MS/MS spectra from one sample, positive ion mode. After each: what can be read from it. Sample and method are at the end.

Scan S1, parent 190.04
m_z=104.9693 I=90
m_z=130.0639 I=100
Reads as inorganic or metal-containing ion. A better scan would help confirm this. Retention 811 s.

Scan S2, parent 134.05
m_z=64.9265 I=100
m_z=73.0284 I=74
Reads as inorganic or metal-containing ion. A better scan would help confirm this. Retention 830 s.

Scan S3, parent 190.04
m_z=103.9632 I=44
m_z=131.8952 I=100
Reads as inorganic or metal-containing ion. A better scan would help confirm this. Retention 790 s.

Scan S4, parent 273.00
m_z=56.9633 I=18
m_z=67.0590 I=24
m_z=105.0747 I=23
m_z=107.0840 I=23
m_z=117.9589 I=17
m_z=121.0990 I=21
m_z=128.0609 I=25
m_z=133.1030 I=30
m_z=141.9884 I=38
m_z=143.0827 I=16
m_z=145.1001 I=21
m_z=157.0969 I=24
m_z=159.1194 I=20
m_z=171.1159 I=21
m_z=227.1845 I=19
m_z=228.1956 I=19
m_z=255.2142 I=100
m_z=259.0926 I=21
Reads as inorganic or metal-containing ion. A better scan would help confirm this. Retention 787 s.

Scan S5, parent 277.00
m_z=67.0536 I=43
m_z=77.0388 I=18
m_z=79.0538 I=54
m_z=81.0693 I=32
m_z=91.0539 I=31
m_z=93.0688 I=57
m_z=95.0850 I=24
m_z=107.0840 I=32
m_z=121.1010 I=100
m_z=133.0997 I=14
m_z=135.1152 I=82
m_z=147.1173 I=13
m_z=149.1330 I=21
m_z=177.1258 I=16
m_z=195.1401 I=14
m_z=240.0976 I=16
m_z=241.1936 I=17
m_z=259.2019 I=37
Low-mass fragments fit 91.0539 C7H7+, 79.0538 C6H7+, 77.0388 C6H5+. Often a marker: 91.0539 (benzyl or tropylium); isomers are possible. Retention 823 s.

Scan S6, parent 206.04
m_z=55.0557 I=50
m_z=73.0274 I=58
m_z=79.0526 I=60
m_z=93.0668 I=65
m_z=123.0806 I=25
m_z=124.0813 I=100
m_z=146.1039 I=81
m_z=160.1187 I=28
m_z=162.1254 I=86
Reads as inorganic or metal-containing ion. A better scan would help confirm this. Retention 798 s.

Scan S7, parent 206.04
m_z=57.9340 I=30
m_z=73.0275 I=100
Reads as siloxane background ion. A better scan would help confirm this. Retention 793 s.

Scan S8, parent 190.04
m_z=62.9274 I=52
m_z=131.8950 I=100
Reads as inorganic or metal-containing ion. A better scan would help confirm this. Retention 822 s.

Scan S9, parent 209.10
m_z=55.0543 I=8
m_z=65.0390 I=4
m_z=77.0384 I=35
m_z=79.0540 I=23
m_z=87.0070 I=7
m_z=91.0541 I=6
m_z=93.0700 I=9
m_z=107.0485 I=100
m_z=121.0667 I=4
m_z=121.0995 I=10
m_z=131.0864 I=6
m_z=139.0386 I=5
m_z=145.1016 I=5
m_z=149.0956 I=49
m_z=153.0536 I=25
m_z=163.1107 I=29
Reads as inorganic or metal-containing ion. A better scan would help confirm this. Retention 789 s.

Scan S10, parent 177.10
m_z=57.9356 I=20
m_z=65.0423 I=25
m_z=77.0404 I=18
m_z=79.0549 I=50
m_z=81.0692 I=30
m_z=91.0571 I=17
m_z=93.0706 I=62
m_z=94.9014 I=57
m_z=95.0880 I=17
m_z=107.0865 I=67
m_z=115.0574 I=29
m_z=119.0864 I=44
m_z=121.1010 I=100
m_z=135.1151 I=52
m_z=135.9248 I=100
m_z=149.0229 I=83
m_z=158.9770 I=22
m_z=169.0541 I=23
Unknown. The spectrum may be mixed. Retention 786 s.

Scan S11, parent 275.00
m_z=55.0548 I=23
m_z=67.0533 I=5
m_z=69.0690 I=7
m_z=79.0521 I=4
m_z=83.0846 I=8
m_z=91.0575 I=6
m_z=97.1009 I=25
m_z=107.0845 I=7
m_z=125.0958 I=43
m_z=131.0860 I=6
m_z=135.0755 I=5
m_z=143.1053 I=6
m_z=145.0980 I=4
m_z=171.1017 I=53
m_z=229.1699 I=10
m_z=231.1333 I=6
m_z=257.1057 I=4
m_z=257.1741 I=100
Unknown. Retention 790 s.

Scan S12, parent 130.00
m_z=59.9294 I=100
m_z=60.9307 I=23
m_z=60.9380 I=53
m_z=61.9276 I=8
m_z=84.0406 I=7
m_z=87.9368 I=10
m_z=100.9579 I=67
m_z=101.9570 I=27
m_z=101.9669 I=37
Reads as inorganic or metal-containing ion. Retention 794 s.

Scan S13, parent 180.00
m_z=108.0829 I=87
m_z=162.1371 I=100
Reads as inorganic or metal-containing ion. A better scan would help confirm this. Retention 807 s.

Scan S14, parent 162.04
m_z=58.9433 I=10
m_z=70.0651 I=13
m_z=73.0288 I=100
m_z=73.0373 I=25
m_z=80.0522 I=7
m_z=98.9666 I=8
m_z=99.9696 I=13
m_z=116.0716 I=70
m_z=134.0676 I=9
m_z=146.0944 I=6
Low-mass fragments fit 73.0288 C3H5O2+. Retention 788 s.

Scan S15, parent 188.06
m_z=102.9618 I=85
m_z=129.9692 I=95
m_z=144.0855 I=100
Reads as inorganic or metal-containing ion. A better scan would help confirm this. Retention 829 s.

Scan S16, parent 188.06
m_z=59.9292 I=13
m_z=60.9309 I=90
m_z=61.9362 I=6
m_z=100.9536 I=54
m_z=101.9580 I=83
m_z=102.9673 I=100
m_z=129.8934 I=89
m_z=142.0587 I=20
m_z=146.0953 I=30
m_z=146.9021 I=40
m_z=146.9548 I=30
Reads as inorganic or metal-containing ion. Retention 814 s.

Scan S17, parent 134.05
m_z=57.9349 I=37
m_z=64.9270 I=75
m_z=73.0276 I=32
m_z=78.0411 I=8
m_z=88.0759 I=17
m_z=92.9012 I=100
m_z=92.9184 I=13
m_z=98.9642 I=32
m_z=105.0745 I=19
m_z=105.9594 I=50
Reads as inorganic or metal-containing ion. Retention 796 s.

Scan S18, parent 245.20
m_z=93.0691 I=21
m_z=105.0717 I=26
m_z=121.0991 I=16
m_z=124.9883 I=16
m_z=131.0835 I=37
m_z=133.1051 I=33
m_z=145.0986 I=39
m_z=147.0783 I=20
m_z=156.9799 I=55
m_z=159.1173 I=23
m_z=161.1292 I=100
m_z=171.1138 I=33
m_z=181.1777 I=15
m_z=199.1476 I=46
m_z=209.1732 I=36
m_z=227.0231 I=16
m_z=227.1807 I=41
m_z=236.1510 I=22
Reads as inorganic or metal-containing ion. A better scan would help confirm this. Retention 800 s.

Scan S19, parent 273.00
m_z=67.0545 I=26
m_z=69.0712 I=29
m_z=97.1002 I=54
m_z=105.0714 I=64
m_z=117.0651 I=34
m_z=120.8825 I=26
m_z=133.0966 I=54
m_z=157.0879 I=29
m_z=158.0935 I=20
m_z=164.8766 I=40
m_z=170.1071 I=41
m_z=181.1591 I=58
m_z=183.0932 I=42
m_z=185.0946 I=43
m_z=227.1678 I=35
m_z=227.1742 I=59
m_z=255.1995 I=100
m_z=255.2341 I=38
Reads as inorganic or metal-containing ion. A better scan would help confirm this. Retention 821 s.

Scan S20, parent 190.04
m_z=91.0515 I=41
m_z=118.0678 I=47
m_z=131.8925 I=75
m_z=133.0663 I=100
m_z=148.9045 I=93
Reads as inorganic or metal-containing ion. A better scan would help confirm this. Retention 785 s.

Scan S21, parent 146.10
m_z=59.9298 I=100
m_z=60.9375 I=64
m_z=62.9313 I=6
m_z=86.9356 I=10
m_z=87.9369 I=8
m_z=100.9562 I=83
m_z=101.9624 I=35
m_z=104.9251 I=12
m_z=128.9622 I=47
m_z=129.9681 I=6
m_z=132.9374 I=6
Reads as inorganic or metal-containing ion. Retention 807 s.

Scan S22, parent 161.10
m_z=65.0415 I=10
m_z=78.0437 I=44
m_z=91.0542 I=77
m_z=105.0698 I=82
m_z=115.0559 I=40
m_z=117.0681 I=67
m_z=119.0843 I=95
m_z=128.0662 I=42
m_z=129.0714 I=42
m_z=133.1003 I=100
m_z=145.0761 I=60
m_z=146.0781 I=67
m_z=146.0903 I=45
Not annotated. Retention 820 s.

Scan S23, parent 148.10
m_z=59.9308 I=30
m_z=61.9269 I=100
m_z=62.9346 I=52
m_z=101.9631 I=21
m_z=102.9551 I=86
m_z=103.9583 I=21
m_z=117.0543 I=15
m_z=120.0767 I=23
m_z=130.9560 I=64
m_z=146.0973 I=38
Reads as inorganic or metal-containing ion. Retention 814 s.

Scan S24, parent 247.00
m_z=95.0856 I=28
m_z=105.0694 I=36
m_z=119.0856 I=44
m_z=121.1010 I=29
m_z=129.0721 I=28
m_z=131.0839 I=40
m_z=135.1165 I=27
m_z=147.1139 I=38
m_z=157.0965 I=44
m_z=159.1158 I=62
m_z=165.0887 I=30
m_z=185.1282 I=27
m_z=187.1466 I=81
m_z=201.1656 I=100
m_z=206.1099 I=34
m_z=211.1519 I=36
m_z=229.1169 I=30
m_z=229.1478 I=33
Reads as inorganic or metal-containing ion. A better scan would help confirm this. Retention 797 s.

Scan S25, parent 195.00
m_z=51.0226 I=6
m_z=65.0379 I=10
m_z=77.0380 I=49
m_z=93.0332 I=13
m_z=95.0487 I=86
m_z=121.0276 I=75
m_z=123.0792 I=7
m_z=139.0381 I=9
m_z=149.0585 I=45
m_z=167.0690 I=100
Unassigned. Retention 789 s.

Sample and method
Organism: Mus musculus
Mass spectrometer: ABI Sciex 5600 TripleTOF
Treatment: none (chow diet)
Material: serum
Genotype: Ahr knockout (Ahr-/-)
Sample: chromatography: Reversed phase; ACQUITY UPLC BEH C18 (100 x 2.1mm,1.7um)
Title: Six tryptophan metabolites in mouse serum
